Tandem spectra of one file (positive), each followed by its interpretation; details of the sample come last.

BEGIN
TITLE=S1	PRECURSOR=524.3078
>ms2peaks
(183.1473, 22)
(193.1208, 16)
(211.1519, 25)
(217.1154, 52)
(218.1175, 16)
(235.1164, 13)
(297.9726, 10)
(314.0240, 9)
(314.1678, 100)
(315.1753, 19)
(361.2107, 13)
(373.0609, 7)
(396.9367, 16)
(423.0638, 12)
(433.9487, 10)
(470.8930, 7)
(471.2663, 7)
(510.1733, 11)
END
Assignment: C25H42N5O7+; most likely C25H41N5O7 as [M+H]+. No structure assigned. Likely class: Polypeptides. A better scan would help confirm this. (p = 0.93). It comes off at 153 s.
Peak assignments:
  193.1208 = C10H15N3O+•
  314.1678 = C9H24N5O7+
Possible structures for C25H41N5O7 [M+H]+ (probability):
  CCC(C)C(NC(=O)C1CCCN1)C(=O)N1CCCC1C(=O)N1CCCC1C(=O)NC(C(=O)O)C(C)O (in silico) (0.15)
  CC(C)CC(NC(=O)C1CCCN1)C(=O)N1CCCC1C(=O)N1CCCC1C(=O)NC(C(=O)O)C(C)O (in silico) (0.07)
  other (0.78)

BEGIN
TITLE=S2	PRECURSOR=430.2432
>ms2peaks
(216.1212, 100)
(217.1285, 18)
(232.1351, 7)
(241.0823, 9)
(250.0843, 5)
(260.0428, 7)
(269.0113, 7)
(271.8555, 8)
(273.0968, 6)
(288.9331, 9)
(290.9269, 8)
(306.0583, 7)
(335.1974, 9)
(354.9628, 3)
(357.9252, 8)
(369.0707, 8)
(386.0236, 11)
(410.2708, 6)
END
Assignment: Best ion formula, uncertain: C21H36NO8+. A better scan would help confirm this. It comes off at 198 s.

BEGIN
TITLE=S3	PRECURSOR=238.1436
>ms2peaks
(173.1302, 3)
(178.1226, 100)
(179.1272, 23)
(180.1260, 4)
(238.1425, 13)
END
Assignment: Best ion formula, uncertain: C13H20NO3+. (p = 0.57). It comes off at 294 s.
Peak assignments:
  178.1226 = C11H16NO+ (loss of C2H4O2)
  238.1425 = C13H20NO3+ (precursor)

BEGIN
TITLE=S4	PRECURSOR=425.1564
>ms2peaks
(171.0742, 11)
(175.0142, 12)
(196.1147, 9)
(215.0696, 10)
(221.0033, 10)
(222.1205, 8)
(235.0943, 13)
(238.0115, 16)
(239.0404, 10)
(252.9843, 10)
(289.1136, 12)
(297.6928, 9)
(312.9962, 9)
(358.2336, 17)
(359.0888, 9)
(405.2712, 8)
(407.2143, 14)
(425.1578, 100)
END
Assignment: Best ion formula, uncertain: C22H26NaO7+. A better scan would help confirm this. It comes off at 304 s.

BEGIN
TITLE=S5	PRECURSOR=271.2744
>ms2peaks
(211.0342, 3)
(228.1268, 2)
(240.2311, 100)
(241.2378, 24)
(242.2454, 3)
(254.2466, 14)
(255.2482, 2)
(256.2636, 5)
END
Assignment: C16H35N2O+; most likely C16H34N2O as [M+H]+. No structure assigned. A better scan would help confirm this. (p = 0.92). It comes off at 317 s.
Peak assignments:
  240.2311 = C15H30NO+ (loss of CH5N)
  254.2466 = C16H32NO+ (loss of NH3)
Possible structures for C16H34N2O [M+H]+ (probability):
  N-[3-(methylamino)propyl]dodecanamide, CCCCCCCCCCCC(=O)NCCCNC (0.27)
  N-(3-aminopropyl)-N-methyldodecanamide, CCCCCCCCCCCC(=O)N(C)CCCN (0.06)
  other (0.67)

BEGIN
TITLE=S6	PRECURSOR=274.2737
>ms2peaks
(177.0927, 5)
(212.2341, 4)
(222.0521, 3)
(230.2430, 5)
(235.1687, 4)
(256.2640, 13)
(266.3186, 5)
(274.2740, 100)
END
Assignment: The ion is C16H36NO2+. It comes off at 322 s.

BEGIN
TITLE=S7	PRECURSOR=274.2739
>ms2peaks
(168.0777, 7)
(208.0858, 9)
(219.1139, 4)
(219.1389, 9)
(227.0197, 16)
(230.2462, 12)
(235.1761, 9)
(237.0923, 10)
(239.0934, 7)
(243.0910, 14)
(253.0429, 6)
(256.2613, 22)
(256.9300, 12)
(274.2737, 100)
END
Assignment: Best ion formula, uncertain: C16H36NO2+. It comes off at 323 s.

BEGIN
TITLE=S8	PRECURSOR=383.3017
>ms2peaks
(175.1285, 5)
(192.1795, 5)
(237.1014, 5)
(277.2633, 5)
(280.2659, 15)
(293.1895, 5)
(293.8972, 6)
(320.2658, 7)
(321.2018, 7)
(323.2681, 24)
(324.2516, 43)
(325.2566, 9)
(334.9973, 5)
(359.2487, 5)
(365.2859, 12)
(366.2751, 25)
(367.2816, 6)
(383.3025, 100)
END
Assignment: C20H39N4O3+; most likely C20H38N4O3 as [M+H]+. No structure assigned. (p = 0.74). It comes off at 325 s.
Peak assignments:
  277.2633 = C18H33N2+
  323.2681 = C19H35N2O2+ (loss of CH4N2O)
  366.2751 = C20H36N3O3+ (loss of NH3)
  367.2816 = C20H37N3O3+•
  383.3025 = C20H39N4O3+ (precursor)

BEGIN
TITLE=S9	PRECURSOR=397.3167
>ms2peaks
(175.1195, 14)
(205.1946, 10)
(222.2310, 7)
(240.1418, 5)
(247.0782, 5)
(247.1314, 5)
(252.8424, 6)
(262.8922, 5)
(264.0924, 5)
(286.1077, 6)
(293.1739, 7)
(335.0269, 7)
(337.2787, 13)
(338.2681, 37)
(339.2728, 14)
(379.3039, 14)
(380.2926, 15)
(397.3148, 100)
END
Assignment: The ion is C21H41N4O3+. A better scan would help confirm this. It comes off at 342 s.

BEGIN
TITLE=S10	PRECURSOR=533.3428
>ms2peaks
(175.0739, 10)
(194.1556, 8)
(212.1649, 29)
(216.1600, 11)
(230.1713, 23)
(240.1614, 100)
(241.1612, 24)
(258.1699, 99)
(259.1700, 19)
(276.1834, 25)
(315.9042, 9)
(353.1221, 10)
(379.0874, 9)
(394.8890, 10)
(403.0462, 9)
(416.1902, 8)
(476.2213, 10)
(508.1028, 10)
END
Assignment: Best ion formula, uncertain: C26H49N2O9+. (p = 0.81). It comes off at 347 s.
Peak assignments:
  212.1649 = C12H22NO2+
  216.1600 = C11H22NO3+
  240.1614 = C16H20N2+•
  258.1699 = C13H24NO4+
  259.1700 = C17H23O2+
  276.1834 = C16H24N2O2+•

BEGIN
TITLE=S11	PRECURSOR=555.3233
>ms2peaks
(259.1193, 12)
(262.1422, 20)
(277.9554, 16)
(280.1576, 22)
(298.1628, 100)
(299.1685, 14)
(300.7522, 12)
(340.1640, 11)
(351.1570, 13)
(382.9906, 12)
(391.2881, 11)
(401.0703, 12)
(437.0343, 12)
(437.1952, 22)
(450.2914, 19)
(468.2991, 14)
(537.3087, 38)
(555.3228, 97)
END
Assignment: Best ion formula, uncertain: C26H48N2NaO9+. This ion alone may not settle the call. It comes off at 348 s.

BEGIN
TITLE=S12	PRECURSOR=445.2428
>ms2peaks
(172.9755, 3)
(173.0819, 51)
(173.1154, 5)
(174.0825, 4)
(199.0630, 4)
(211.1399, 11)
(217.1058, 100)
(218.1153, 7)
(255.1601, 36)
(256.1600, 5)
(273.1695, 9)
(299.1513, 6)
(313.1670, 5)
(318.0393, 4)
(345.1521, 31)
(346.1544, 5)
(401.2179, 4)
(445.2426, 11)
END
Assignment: Best ion formula, uncertain: C22H37O9+. This ion alone may not settle the call. It comes off at 350 s.

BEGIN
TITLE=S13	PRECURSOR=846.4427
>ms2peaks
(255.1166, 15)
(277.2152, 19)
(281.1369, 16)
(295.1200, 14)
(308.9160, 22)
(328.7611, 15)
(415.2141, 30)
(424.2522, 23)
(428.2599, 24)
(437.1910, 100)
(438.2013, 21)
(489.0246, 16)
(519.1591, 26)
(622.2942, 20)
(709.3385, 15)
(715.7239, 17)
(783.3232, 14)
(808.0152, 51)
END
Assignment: Best ion formula, uncertain: C48H64NO12+. This ion alone may not settle the call. It comes off at 352 s.

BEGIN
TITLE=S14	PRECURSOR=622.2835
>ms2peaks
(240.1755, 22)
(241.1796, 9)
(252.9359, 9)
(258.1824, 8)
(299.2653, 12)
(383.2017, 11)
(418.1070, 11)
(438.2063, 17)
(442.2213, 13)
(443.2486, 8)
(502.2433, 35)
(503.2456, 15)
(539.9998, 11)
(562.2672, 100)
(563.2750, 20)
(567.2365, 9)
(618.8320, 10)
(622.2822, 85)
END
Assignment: Best ion formula, uncertain: C29H45NNaO12+. A better scan would help confirm this. It comes off at 352 s.

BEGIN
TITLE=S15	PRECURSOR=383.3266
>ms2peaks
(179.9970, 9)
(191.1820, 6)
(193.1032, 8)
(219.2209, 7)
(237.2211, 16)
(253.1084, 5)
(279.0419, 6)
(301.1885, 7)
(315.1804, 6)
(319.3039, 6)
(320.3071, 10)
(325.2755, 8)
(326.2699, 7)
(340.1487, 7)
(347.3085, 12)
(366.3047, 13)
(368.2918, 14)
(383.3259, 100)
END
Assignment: Best ion formula, uncertain: C22H43N2O3+. It comes off at 355 s.

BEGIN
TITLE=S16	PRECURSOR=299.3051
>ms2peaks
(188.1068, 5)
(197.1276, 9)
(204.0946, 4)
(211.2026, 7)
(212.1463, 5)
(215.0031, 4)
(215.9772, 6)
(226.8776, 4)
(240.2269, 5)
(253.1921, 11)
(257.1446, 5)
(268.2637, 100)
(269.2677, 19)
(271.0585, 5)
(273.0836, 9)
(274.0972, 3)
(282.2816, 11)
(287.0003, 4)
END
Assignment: C18H39N2O+; most likely C18H38N2O as [M+H]+. No structure assigned. A better scan would help confirm this. (p = 0.74). It comes off at 356 s.
Peak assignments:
  268.2637 = C17H34NO+ (loss of CH5N)

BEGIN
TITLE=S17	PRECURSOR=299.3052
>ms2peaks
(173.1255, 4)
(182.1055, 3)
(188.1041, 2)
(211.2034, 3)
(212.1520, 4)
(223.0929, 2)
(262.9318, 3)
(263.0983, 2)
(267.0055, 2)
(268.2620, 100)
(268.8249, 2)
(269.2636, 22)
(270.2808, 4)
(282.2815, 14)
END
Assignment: C18H39N2O+; most likely C18H38N2O as [M+H]+. No structure assigned. A better scan would help confirm this. (p = 0.76). It comes off at 358 s.
Peak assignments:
  268.2620 = C17H34NO+ (loss of CH5N)

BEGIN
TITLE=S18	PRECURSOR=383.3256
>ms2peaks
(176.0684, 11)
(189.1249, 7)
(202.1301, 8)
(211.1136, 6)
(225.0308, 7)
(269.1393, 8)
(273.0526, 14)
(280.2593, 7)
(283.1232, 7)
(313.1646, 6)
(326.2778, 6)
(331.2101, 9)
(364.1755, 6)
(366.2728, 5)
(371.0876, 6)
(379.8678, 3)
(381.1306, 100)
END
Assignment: Best ion formula, uncertain: C22H43N2O3+. A better scan would help confirm this. Much of the strong signal is not assigned to this ion. It comes off at 364 s.

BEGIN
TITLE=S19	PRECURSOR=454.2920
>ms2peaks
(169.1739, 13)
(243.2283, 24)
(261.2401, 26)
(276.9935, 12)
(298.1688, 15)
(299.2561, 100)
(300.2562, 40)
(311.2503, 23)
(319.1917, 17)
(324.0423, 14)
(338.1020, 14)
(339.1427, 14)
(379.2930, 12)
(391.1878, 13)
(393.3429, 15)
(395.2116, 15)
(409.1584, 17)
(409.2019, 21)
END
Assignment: Best ion formula, uncertain: C21H45NO7P+. It comes off at 364 s.

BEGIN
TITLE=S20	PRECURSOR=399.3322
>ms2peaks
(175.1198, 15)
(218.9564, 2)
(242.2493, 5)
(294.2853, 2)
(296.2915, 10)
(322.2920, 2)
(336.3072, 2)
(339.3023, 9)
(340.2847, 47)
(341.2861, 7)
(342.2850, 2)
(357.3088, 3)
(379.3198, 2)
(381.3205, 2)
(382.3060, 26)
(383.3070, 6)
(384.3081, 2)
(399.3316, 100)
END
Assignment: C21H43N4O3+; most likely C21H42N4O3 as [M+H]+. No structure assigned. A better scan would help confirm this. (p = 0.75). It comes off at 367 s.
Peak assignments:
  340.2847 = C20H38NO3+ (loss of CH5N3)
  381.3205 = C21H41N4O2+ (loss of H2O)
  382.3060 = C21H40N3O3+ (loss of NH3)
  399.3316 = C21H43N4O3+ (precursor)

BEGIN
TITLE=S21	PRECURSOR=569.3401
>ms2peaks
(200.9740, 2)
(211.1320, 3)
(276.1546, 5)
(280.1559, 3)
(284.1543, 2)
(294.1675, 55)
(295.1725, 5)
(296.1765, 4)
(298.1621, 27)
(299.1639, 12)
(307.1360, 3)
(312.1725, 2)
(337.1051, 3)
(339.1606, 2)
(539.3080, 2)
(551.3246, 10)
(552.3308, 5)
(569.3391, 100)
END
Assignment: C27H50N2NaO9+; most likely C27H50N2O9 as [M+Na]+. No structure assigned. (p = 0.81). It comes off at 367 s.
Peak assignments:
  211.1320 = C12H19O3+
  294.1675 = C14H25NNaO4+
  298.1621 = C13H25NNaO5+
  307.1360 = C11H24NaO8+
  569.3391 = C27H50N2NaO9+ (precursor)

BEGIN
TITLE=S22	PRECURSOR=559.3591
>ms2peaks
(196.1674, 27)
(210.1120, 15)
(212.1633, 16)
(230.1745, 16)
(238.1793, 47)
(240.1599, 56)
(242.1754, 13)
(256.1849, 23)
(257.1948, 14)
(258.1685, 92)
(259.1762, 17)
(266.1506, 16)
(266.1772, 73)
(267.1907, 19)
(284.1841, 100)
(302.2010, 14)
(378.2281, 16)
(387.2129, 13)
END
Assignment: Best ion formula, uncertain: C28H51N2O9+. (p = 0.81). It comes off at 368 s.
Peak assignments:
  210.1120 = C11H16NO3+
  212.1633 = C12H22NO2+
  230.1745 = C12H24NO3+
  238.1793 = C14H24NO2+
  240.1599 = C13H22NO3+
  242.1754 = C13H24NO3+
  258.1685 = C13H24NO4+
  266.1506 = C15H22O4+•
  266.1772 = C18H22N2+•
  267.1907 = C11H27N2O5+
  284.1841 = C15H26NO4+
  387.2129 = C18H31N2O7+

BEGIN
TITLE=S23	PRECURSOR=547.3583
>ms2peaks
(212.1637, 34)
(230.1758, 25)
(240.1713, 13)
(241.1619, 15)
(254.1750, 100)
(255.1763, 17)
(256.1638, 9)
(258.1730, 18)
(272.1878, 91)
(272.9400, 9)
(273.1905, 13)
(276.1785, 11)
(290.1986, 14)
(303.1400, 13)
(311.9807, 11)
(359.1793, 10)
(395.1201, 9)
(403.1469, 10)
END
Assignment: Best ion formula, uncertain: C27H51N2O9+. (p = 0.54). It comes off at 369 s.
Peak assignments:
  212.1637 = C12H22NO2+
  230.1758 = C12H24NO3+
  254.1750 = C14H24NO3+
  258.1730 = C16H22N2O+•
  272.1878 = C17H24N2O+•
  290.1986 = C17H26N2O2+•
  303.1400 = C9H23N2O9+
  359.1793 = C16H27N2O7+

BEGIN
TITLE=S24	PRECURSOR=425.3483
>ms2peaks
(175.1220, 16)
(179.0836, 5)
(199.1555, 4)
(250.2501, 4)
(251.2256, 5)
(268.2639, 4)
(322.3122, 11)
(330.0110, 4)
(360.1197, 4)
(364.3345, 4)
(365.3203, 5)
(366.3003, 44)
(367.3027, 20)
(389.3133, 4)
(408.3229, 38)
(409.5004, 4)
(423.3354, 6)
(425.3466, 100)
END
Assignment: C23H45N4O3+; most likely C23H44N4O3 as [M+H]+. No structure assigned. (p = 0.78). It comes off at 377 s.
Peak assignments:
  175.1220 = C11H15N2+
  199.1555 = C9H19N4O+
  268.2639 = C17H34NO+
  366.3003 = C22H40NO3+ (loss of CH5N3)
  408.3229 = C23H42N3O3+ (loss of NH3)
  425.3466 = C23H45N4O3+ (precursor)

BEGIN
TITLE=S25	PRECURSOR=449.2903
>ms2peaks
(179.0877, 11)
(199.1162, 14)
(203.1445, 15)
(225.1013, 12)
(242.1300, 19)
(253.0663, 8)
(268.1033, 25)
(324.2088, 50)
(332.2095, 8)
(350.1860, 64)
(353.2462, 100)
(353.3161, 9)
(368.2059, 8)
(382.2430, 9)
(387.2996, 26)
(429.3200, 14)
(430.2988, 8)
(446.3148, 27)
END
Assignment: [M+H]+ of C27H36N4O2; best candidate, uncertain: O=C(Nc1ccc(Cc2ccc(NC(=O)NC3CCCCC3)cc2)cc1)NC1CCCCC1. A better scan would help confirm this. (p = 0.52). It comes off at 380 s.
Peak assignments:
  225.1013 = C14H13N2O+
  242.1300 = C16H18O2+•
  324.2088 = C22H28O2+•
  350.1860 = C21H24N3O2+ (loss of C6H13N)
  353.2462 = C24H33O2+ (loss of C3H4N4)
Possible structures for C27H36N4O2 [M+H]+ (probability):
  O=C(Nc1ccc(Cc2ccc(NC(=O)NC3CCCCC3)cc2)cc1)NC1CCCCC1 (0.52)
  other (0.48)

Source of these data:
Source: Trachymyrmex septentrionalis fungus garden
MS platform: maXis
Study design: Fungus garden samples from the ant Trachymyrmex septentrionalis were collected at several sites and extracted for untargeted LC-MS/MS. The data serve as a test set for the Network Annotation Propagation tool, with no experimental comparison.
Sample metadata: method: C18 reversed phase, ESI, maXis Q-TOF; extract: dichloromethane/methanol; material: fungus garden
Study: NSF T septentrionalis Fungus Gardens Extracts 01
